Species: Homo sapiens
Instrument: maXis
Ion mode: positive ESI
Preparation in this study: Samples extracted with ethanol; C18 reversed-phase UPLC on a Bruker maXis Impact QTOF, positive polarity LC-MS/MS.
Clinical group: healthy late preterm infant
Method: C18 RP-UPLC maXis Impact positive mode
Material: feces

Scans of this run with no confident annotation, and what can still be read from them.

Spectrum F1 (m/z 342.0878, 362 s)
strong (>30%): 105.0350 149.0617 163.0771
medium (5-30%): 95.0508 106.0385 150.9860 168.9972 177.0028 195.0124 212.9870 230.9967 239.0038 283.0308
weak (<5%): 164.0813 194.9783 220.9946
By mass alone: 95.0508 C6H7O+.

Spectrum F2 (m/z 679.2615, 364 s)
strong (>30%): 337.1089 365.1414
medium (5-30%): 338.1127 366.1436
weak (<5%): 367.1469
Tentative formulas, best first: C33H43O15+ 0.44.

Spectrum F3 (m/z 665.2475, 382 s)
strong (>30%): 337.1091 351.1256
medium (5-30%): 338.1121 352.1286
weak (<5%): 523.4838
Tentative formulas, best first: C32H41O15+ 0.21.

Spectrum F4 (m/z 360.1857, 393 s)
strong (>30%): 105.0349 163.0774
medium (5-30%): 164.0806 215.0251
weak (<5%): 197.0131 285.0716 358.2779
Tentative formulas, best first: C20H27ClN3O+ 0.10.

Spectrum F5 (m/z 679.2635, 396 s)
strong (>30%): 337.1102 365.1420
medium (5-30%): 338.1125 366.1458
Tentative formulas, best first: C33H43O15+ 0.23.

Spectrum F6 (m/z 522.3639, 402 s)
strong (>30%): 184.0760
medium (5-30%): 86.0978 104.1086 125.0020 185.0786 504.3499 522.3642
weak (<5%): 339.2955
By mass alone: 104.1086 C5H14NO+, 86.0978 C5H12N+.

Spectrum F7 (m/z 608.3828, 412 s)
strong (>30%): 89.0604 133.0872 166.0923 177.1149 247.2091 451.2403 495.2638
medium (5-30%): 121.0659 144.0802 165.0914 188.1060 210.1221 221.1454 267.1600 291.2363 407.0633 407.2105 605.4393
Best ion formula, uncertain: C26H58NO14+. Likely class: Organooxygen compounds. A better scan would help confirm this. (p = 0.76).
Peak formulas, by exact mass: 89.0604 C4H9O2+; 121.0659 C8H9O+; 133.0872 C6H13O3+; 165.0914 C10H13O2+; 188.1060 C12H14NO+; 267.1600 C15H23O4+

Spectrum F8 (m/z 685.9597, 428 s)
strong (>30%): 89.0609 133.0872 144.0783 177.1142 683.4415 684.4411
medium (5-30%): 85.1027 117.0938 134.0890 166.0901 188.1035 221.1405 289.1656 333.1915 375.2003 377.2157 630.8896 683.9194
By mass alone: 89.0609 C4H9O2+, 85.1027 C6H13+.

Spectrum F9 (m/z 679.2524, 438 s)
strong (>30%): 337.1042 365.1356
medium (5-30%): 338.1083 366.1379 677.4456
Tentative formulas, best first: C40H39O10+ 0.15.

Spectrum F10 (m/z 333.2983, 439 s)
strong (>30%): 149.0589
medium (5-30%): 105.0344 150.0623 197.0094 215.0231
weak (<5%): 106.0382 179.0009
Ion formula C19H41O4+; adduct and structure open. A better scan would help confirm this.

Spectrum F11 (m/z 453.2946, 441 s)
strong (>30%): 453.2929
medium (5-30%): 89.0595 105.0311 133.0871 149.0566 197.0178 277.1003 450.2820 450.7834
Best ion formula, uncertain: C27H42NaO4+. Another ion of the same compound would help confirm this.

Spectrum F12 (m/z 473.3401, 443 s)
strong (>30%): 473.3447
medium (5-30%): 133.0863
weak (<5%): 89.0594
C24H50NaO7+; most likely C24H50O7 as [M+Na]+. No structure assigned. A better scan would help confirm this. (p = 0.77).
Candidates for C24H50O7 [M+Na]+, with the chance of each: Hexaethylene glycol monododecyl ether, CCCCCCCCCCCCOCCOCCOCCOCCOCCOCCO (33%); not listed (67%)

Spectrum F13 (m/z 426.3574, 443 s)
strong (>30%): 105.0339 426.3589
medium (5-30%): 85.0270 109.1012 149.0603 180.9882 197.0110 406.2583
Best ion formula, uncertain: C25H48NO4+. A better scan would help confirm this. (p = 0.82).
Peak formulas, by exact mass: 85.0270 C4H5O2+; 105.0339 C7H5O+; 109.1012 C8H13+; 149.0603 C9H9O2+; 426.3589 C25H48NO4+ (precursor)

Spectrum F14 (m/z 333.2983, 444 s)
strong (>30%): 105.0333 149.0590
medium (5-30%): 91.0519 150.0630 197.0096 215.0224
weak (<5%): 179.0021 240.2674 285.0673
Ion formula C19H41O4+; adduct and structure open. A better scan would help confirm this.

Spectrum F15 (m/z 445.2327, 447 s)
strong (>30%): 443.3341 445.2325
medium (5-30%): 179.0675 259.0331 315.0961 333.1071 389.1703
Best ion formula, uncertain: C20H39NaO7P+. Much of the strong signal is not assigned to this ion.

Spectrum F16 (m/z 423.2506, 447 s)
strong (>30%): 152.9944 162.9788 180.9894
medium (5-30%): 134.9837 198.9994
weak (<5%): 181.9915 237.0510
Tentatively dibutyl 2-dibutoxyphosphorylbutanedioate, CCCCOC(=O)CC(C(=O)OCCCC)P(=O)(OCCCC)OCCCC (C20H39O7P, [M+H]+). A better scan would help confirm this. (p = 0.57).
Peak formulas, by exact mass: 134.9837 C3H4O4P+; 152.9944 C3H6O5P+; 162.9788 C4H4O5P+; 180.9894 C4H6O6P+; 198.9994 C4H8O7P+; 237.0510 C8H14O6P+
Candidates for C20H39O7P [M+H]+, with the chance of each: dibutyl 2-dibutoxyphosphorylbutanedioate, CCCCOC(=O)CC(C(=O)OCCCC)P(=O)(OCCCC)OCCCC (57%); not listed (43%)

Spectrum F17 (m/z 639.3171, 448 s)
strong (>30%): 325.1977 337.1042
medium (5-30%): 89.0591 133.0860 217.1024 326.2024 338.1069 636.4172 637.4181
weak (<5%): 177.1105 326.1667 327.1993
By mass alone: 89.0591 C4H9O2+. Tentative formulas, best first: C36H47O10+ 0.17.

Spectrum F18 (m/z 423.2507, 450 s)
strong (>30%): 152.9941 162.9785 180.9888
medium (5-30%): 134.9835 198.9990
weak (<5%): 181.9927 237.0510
Tentatively dibutyl 2-dibutoxyphosphorylbutanedioate, CCCCOC(=O)CC(C(=O)OCCCC)P(=O)(OCCCC)OCCCC (C20H39O7P, [M+H]+). A better scan would help confirm this. (p = 0.58).
Peak formulas, by exact mass: 134.9835 C3H4O4P+; 152.9941 C3H6O5P+; 162.9785 C4H4O5P+; 180.9888 C4H6O6P+; 198.9990 C4H8O7P+; 237.0510 C8H14O6P+
Candidates for C20H39O7P [M+H]+, with the chance of each: dibutyl 2-dibutoxyphosphorylbutanedioate, CCCCOC(=O)CC(C(=O)OCCCC)P(=O)(OCCCC)OCCCC (58%); not listed (42%)

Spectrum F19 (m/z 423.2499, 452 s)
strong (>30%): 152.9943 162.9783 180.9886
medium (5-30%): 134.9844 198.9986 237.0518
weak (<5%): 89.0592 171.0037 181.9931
Tentatively dibutyl 2-dibutoxyphosphorylbutanedioate, CCCCOC(=O)CC(C(=O)OCCCC)P(=O)(OCCCC)OCCCC (C20H39O7P, [M+H]+). Likely class: Organic phosphonic acids and derivatives. (p = 0.63).
Peak formulas, by exact mass: 134.9844 C3H4O4P+; 152.9943 C3H6O5P+; 162.9783 C4H4O5P+; 180.9886 C4H6O6P+; 198.9986 C4H8O7P+; 237.0518 C8H14O6P+
Candidates for C20H39O7P [M+H]+, with the chance of each: dibutyl 2-dibutoxyphosphorylbutanedioate, CCCCOC(=O)CC(C(=O)OCCCC)P(=O)(OCCCC)OCCCC (63%); not listed (37%)

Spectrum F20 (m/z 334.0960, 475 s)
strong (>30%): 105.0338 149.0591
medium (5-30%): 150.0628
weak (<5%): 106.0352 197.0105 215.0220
No confident match or formula.

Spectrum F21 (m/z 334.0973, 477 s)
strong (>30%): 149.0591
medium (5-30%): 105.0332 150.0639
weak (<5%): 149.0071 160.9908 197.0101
Tentative formulas, best first: C11H21NNaO7S+ 0.13.

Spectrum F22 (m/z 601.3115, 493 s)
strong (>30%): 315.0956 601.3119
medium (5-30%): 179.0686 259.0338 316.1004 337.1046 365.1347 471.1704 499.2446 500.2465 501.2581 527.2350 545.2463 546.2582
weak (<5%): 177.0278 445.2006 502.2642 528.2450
C28H51NaO10P+; most likely C28H51O10P as [M+Na]+. No structure assigned. (p = 0.82).
Peak formulas, by exact mass: 177.0278 C4H11NaO4P+; 471.1704 C20H33NaO9P+; 527.2350 C24H41NaO9P+; 545.2463 C24H43NaO10P+; 601.3119 C28H51NaO10P+ (precursor)

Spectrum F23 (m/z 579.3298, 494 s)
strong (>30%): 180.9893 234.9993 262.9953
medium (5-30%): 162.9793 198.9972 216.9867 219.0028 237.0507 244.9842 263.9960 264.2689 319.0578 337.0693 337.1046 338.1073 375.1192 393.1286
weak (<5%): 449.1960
C28H52O10P+; most likely C28H51O10P as [M+H]+. No structure assigned. A better scan would help confirm this. (p = 0.80).
Peak formulas, by exact mass: 162.9793 C4H4O5P+; 180.9893 C4H6O6P+; 216.9867 C7H6O6P+; 219.0028 C7H8O6P+; 237.0507 C8H14O6P+; 244.9842 C8H6O7P+; 337.0693 C12H18O9P+; 337.1046 C13H22O8P+; 393.1286 C16H26O9P+; 449.1960 C20H34O9P+
Candidates for C28H51O10P [M+H]+, with the chance of each: CCCCOC(=O)CC(C(=O)OCCCC)P(=O)(OCCCC)C(CC(=O)OCCCC)C(=O)OCCCC (in silico) (13%); not listed (87%)

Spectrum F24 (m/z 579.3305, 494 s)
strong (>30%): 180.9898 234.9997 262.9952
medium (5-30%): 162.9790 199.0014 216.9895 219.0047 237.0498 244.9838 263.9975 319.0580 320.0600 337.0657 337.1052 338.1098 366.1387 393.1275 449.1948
C28H52O10P+; most likely C28H51O10P as [M+H]+. No structure assigned. A better scan would help confirm this. (p = 0.79).
Peak formulas, by exact mass: 162.9790 C4H4O5P+; 180.9898 C4H6O6P+; 216.9895 C7H6O6P+; 237.0498 C8H14O6P+; 244.9838 C8H6O7P+; 337.0657 C12H18O9P+; 337.1052 C13H22O8P+; 393.1275 C16H26O9P+; 449.1948 C20H34O9P+
Candidates for C28H51O10P [M+H]+, with the chance of each: CCCCOC(=O)CC(C(=O)OCCCC)P(=O)(OCCCC)C(CC(=O)OCCCC)C(=O)OCCCC (in silico) (13%); not listed (87%)

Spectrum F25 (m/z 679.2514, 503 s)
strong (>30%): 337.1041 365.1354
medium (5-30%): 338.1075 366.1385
Tentative formulas, best first: C40H39O10+ 0.14.
